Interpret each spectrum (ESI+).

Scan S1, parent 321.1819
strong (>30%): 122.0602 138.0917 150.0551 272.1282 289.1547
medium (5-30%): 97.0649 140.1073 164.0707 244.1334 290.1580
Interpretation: Ion C17H25N2O4+, likely [M+H]+ of C17H24N2O4; structure open. Confidence 0.84. Elutes at 3.6 min.
Annotated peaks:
97.0649: C6H9O+
122.0602: C7H8NO+
138.0917: C8H12NO+
140.1073: C8H14NO+
150.0551: C8H8NO2+
164.0707: C9H10NO2+
244.1334: C15H18NO2+ (loss of C2H7NO2)
272.1282: C16H18NO3+ (loss of CH7NO)
289.1547: C16H21N2O3+ (loss of CH4O)

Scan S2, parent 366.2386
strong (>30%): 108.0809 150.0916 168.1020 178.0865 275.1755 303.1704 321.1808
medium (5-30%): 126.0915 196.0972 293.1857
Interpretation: Mass differences fit C2H7N to 321.1808, C3H9NO2 to 275.1755. Candidate ion formulas, none certain: C19H32N3O4+ 0.67. The first would be C19H31N3O4 as [M+H]+. If C19H32N3O4+: peaks explained: 321.1808 C17H25N2O4+, 303.1704 C17H23N2O3+, 293.1857 C16H25N2O3+, 275.1755 C16H23N2O2+, 196.0972 C10H14NO3+, 178.0865 C10H12NO2+, 168.1020 C9H14NO2+, 150.0916 C9H12NO+, 126.0915 C7H12NO+, 108.0809 C7H10N+. Elutes at 3.3 min.

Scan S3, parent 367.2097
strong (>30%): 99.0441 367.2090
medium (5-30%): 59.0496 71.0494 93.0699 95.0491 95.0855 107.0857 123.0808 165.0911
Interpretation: Ion formula probably C18H32NaO6+. Confidence 0.56. Elutes at 3.4 min.
Annotated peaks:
59.0496: C3H7O+
71.0494: C4H7O+
93.0699: C7H9+
95.0491: C6H7O+
95.0855: C7H11+
99.0441: C5H7O2+
107.0857: C8H11+
123.0808: C8H11O+
165.0911: C10H13O2+
367.2090: C18H32NaO6+ precursor

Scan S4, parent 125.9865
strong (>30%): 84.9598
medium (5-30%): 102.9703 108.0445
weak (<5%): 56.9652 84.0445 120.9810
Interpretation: Reads as calcium adduct ion (CaC3H4NO2+). Confidence 0.65. Elutes at 3.5 min.

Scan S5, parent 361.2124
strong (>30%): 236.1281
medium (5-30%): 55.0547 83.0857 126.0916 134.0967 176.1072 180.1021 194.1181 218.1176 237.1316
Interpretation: Ion formula probably C20H29N2O4+. A better scan would help confirm this. Confidence 0.72. Elutes at 3.6 min.
Annotated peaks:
55.0547: C4H7+
83.0857: C6H11+
126.0916: C7H12NO+
134.0967: C9H12N+
176.1072: C11H14NO+
180.1021: C10H14NO2+
194.1181: C11H16NO2+
218.1176: C13H16NO2+
236.1281: C13H18NO3+

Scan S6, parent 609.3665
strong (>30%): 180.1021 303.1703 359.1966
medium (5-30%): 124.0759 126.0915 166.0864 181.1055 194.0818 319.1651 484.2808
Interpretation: Low-mass fragments fit 126.0915 C7H12NO+, 124.0759 C7H10NO+. Elutes at 3.6 min.

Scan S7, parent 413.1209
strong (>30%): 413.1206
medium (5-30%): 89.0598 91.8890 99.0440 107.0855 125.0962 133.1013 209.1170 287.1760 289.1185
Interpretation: Low-mass fragments fit 133.1013 C10H13+, 125.0962 C8H13O+, 107.0855 C8H11+, 99.0440 C5H7O2+, 89.0598 C4H9O2+. Elutes at 3.3 min.

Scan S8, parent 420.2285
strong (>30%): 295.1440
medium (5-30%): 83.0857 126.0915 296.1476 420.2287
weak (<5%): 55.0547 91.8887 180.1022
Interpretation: Ion formula probably C25H30N3O3+. Confidence 0.71. Elutes at 3.4 min.
Annotated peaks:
83.0857: C6H11+
126.0915: C7H12NO+
295.1440: C18H19N2O2+
420.2287: C25H30N3O3+ precursor

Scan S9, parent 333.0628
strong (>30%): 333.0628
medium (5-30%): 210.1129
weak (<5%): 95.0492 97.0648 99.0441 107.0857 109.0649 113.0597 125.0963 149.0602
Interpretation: The ion is C12H14N4NaO4S+. Another ion of the same compound would help confirm this. Confidence 0.95. Elutes at 3.4 min.
Annotated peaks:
95.0492: C6H7O+
97.0648: C6H9O+
99.0441: C5H7O2+
107.0857: C8H11+
109.0649: C7H9O+
113.0597: C6H9O2+
125.0963: C8H13O+
149.0602: C9H9O2+
333.0628: C12H14N4NaO4S+ precursor

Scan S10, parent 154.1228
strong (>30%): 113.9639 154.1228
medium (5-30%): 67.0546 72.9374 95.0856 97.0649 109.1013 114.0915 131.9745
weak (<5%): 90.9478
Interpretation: Ion formula probably C9H16NO+. Elutes at 3.5 min.

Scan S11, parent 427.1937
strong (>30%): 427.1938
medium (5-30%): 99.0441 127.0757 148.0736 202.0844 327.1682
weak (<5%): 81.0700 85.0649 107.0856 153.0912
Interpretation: Ion C19H32NaO9+, likely [M+Na]+ of C19H32O9; structure open. A better scan would help confirm this. Confidence 0.76. Elutes at 3.7 min.
Annotated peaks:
81.0700: C6H9+
85.0649: C5H9O+
99.0441: C5H7O2+
107.0856: C8H11+
127.0757: C7H11O2+
153.0912: C9H13O2+
427.1938: C19H32NaO9+ precursor

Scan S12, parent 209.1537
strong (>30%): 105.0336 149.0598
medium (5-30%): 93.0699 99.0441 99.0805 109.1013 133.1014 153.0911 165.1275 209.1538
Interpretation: Ion C13H21O2+, likely [M+H]+ of C13H20O2; structure open. Confidence 0.89. Elutes at 3.3 min.
Annotated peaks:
93.0699: C7H9+
99.0441: C5H7O2+
99.0805: C6H11O+
105.0336: C7H5O+
109.1013: C8H13+
133.1014: C10H13+ (loss of C3H8O2)
153.0911: C9H13O2+ (loss of C4H8)
165.1275: C11H17O+ (loss of C2H4O)
209.1538: C13H21O2+ precursor

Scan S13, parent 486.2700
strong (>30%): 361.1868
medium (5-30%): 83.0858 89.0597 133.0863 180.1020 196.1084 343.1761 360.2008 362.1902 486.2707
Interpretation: Ion formula probably C24H40NO9+. Another ion of the same compound would help confirm this. Confidence 0.56. Elutes at 3.2 min.
Annotated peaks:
83.0858: C6H11+
89.0597: C4H9O2+
133.0863: C6H13O3+
180.1020: C10H14NO2+
343.1761: C17H27O7+
360.2008: C17H30NO7+
361.1868: C17H29O8+
486.2707: C24H40NO9+ precursor

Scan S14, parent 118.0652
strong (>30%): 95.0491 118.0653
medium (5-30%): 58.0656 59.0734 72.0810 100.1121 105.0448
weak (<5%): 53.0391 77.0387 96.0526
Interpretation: The ion is C8H8N+. Elutes at 3.2 min.

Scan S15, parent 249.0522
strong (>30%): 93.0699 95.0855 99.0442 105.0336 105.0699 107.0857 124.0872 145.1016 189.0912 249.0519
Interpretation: Low-mass fragments fit 107.0857 C8H11+, 105.0699 C8H9+, 99.0442 C5H7O2+, 95.0855 C7H11+, 93.0699 C7H9+. Elutes at 3.2 min.

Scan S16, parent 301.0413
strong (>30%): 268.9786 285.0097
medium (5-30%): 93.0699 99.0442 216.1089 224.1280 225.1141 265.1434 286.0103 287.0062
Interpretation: Likely siloxane background ion. Confidence 0.95. Elutes at 3.5 min.

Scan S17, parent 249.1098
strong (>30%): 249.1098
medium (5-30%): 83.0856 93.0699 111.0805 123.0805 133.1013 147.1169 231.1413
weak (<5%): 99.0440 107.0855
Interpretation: Ion C12H18NaO4+, likely [M+Na]+ of C12H18O4; structure open. Confidence 0.92. Elutes at 3.6 min.
Annotated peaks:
83.0856: C6H11+
93.0699: C7H9+
99.0440: C5H7O2+
107.0855: C8H11+
111.0805: C7H11O+
123.0805: C8H11O+
133.1013: C10H13+
147.1169: C11H15+
249.1098: C12H18NaO4+ precursor

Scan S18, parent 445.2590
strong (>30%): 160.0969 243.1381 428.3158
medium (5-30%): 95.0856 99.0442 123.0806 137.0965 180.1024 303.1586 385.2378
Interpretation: Ion formula probably C26H37O6+. Confidence 0.87. Elutes at 3.5 min.
Possible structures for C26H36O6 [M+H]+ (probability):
0.18 Bufotalin, CC(=O)OC1CC2(O)C3CCC4CC(O)CCC4(C)C3CCC2(C)C1c1ccc(=O)oc1
0.07 Preaustinoid A, C=C1C2(C)CC3C4(C)CCC(=O)C(C)(C)C4CCC3(C)C1(C(=O)OC)C(=O)C(C)(O)C2=O
0.06 CC(=O)OC1CC(c2ccc(=O)oc2)C2(C)CCC3C(CCC4CC(O)CCC43C)C12O
0.04 C=C1CC2C3(C)CCC(=O)C(C)(C)C3CCC2(C)C2(C(=O)OC)C(=O)C(C)(O)C(=O)C12C
0.04 COC(=O)C1CC2(O)C3CCC4CC(O)CCC4(C)C3CCC2(C)C1c1ccc(=O)oc1
0.61 other
Annotated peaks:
95.0856: C7H11+
99.0442: C5H7O2+
123.0806: C8H11O+
137.0965: C9H13O+
243.1381: C16H19O2+
303.1586: C18H23O4+
385.2378: C24H33O4+ (loss of C2H4O2)

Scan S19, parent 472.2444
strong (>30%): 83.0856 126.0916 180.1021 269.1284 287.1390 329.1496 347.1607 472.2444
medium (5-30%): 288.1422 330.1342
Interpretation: Ion formula probably C25H34N3O6+. Confidence 0.59. Elutes at 3.6 min.
Annotated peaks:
83.0856: C6H11+
126.0916: C7H12NO+
180.1021: C10H14NO2+
269.1284: C16H17N2O2+
287.1390: C16H19N2O3+
329.1496: C18H21N2O4+
330.1342: C18H20NO5+
347.1607: C18H23N2O5+
472.2444: C25H34N3O6+ precursor

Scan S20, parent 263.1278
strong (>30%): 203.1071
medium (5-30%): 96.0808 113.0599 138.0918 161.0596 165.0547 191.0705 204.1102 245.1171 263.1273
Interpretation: Ion C15H19O4+, likely [M+H]+ of C15H18O4; structure open. Confidence 0.76. Elutes at 3.3 min.
Annotated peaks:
113.0599: C6H9O2+
161.0596: C10H9O2+
165.0547: C9H9O3+ (loss of C6H10O)
191.0705: C11H11O3+ (loss of C4H8O)
203.1071: C13H15O2+ (loss of C2H4O2)
245.1171: C15H17O3+ (loss of H2O)
263.1273: C15H19O4+ precursor

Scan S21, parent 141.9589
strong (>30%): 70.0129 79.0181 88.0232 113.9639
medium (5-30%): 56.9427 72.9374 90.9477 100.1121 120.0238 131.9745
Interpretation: Reads as iron adduct ion (FeC3H4NO2+). Confidence 0.97. Elutes at 3.6 min.

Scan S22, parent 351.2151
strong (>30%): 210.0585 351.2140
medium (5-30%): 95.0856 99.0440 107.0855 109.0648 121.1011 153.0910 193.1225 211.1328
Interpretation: Low-mass fragments fit 121.1011 C9H13+, 109.0648 C7H9O+, 107.0855 C8H11+, 99.0440 C5H7O2+, 95.0856 C7H11+. Elutes at 3.5 min.

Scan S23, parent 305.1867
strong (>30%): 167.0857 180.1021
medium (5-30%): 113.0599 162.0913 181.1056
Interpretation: Candidate ion formulas, none certain: C17H25N2O3+ 0.76. The first would be C17H24N2O3 as [M+H]+. If C17H25N2O3+: assigned ions: 180.1021 C10H14NO2+, 167.0857 C13H11+, 162.0913 C10H12NO+, 113.0599 C6H9O2+. Elutes at 3.5 min.

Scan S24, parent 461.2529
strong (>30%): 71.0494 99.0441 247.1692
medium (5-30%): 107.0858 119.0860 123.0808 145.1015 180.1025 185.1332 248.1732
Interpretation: Ion C26H37O7+, likely [M+H]+ of C26H36O7; structure open. Confidence 0.73. Elutes at 3.6 min.
Annotated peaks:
71.0494: C4H7O+
99.0441: C5H7O2+
107.0858: C8H11+
119.0860: C9H11+
123.0808: C8H11O+
145.1015: C11H13+
185.1332: C14H17+
247.1692: C16H23O2+

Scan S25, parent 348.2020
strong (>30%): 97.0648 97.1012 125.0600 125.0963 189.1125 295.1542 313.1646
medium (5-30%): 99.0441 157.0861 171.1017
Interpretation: Ion formula probably C16H30NO7+. Elutes at 3.5 min.
Annotated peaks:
97.0648: C6H9O+
97.1012: C7H13+
99.0441: C5H7O2+
125.0600: C7H9O2+
125.0963: C8H13O+
157.0861: C8H13O3+
171.1017: C9H15O3+
189.1125: C9H17O4+
295.1542: C16H23O5+ (loss of 2 H2O + NH3)
313.1646: C16H25O6+ (loss of H2O + NH3)

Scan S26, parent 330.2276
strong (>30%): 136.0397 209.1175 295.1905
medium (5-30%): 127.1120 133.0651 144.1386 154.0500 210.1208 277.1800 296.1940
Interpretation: The ion is C17H32NO5+. Confidence 0.96. Elutes at 3.6 min.
Annotated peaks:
127.1120: C8H15O+
133.0651: C9H9O+
154.0500: C7H8NO3+
277.1800: C17H25O3+ (loss of 2 H2O + NH3)
295.1905: C17H27O4+ (loss of H2O + NH3)

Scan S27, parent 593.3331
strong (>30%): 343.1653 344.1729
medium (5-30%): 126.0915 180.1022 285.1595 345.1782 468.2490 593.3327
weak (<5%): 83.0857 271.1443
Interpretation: Ion C33H45N4O6+, likely [M+H]+ of C33H44N4O6; structure open. Confidence 0.72. Elutes at 3.3 min.
Possible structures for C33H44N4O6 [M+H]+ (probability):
0.16 CCC1=C(C)C(Cc2[nH]c(C=C3N=C(CC4NC(=O)C(C)C4CC)C(C)=C3CCC(=O)O)c(CCC(=O)O)c2C)NC1=O (in silico)
0.84 other
Annotated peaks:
83.0857: C6H11+
126.0915: C7H12NO+
180.1022: C10H14NO2+
271.1443: C16H19N2O2+
285.1595: C17H21N2O2+
343.1653: C19H23N2O4+
344.1729: C19H24N2O4+•
468.2490: C26H34N3O5+
593.3327: C33H45N4O6+ precursor

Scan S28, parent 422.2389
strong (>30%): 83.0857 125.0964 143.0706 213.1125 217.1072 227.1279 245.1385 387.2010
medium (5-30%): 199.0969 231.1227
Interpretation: Ion formula probably C19H36NO9+. Elutes at 3.7 min.
Annotated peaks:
83.0857: C6H11+
125.0964: C8H13O+
143.0706: C7H11O3+
199.0969: C10H15O4+
213.1125: C11H17O4+
217.1072: C10H17O5+
227.1279: C12H19O4+
231.1227: C11H19O5+
245.1385: C12H21O5+
387.2010: C19H31O8+ (loss of H2O + NH3)

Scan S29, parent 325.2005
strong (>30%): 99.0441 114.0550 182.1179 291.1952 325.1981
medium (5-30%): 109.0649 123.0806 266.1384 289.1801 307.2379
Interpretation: Mass differences fit 2 H2O to 289.1801. Low-mass fragments fit 123.0806 C8H11O+, 114.0550 C5H8NO2+, 109.0649 C7H9O+, 99.0441 C5H7O2+. Elutes at 3.3 min.

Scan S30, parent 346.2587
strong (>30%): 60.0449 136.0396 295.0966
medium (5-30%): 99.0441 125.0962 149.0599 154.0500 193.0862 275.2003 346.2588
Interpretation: Ion formula probably C18H36NO5+. A better scan would help confirm this. Confidence 0.80. Elutes at 3.3 min.
Annotated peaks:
99.0441: C5H7O2+
125.0962: C8H13O+
149.0599: C9H9O2+
154.0500: C7H8NO3+
275.2003: C18H27O2+ (loss of H9NO3)
346.2588: C18H36NO5+ precursor

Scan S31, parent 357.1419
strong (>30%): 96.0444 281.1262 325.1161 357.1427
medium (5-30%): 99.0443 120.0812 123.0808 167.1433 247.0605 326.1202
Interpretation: Ion C17H22N2NaO5+, likely [M+Na]+ of C17H22N2O5; structure open. Another ion of the same compound would help confirm this. Confidence 0.75. Elutes at 3.3 min.
Annotated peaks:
96.0444: C5H6NO+
99.0443: C5H7O2+
120.0812: C8H10N+
123.0808: C8H11O+
167.1433: C11H19O+
247.0605: C13H11O5+
281.1262: C15H18N2NaO2+ (loss of C2H4O3)
325.1161: C16H18N2NaO4+ (loss of CH4O)
357.1427: C17H22N2NaO5+ precursor

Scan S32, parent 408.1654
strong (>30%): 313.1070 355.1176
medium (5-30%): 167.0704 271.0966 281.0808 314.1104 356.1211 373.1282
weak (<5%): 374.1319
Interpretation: [M+NH4]+ of C20H22O8; best candidate, uncertain: COc1cc(CCC(=O)O)cc(-c2cc(CCC(=O)O)cc(OC)c2O)c1O. Confidence 0.64. Elutes at 3.3 min.
Possible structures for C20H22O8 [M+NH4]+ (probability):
0.64 COc1cc(CCC(=O)O)cc(-c2cc(CCC(=O)O)cc(OC)c2O)c1O
0.36 other
Annotated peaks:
167.0704: C9H11O3+
271.0966: C16H15O4+
281.0808: C17H13O4+
313.1070: C18H17O5+ (loss of C2H9NO3)
355.1176: C20H19O6+ (loss of 2 H2O + NH3)
373.1282: C20H21O7+ (loss of H2O + NH3)

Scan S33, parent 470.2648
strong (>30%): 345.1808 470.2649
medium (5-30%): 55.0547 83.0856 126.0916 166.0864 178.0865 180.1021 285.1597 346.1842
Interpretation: Ion formula probably C26H36N3O5+. Possibly formed in the source. Confidence 0.85. Elutes at 3.2 min.
Annotated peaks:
55.0547: C4H7+
83.0856: C6H11+
126.0916: C7H12NO+
166.0864: C9H12NO2+
178.0865: C10H12NO2+
180.1021: C10H14NO2+
285.1597: C17H21N2O2+
345.1808: C19H25N2O4+
470.2649: C26H36N3O5+ precursor

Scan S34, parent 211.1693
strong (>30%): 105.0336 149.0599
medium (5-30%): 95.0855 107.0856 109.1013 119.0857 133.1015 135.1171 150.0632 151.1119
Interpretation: Ion C13H23O2+, likely [M+H]+ of C13H22O2; structure open. Elutes at 3.4 min.
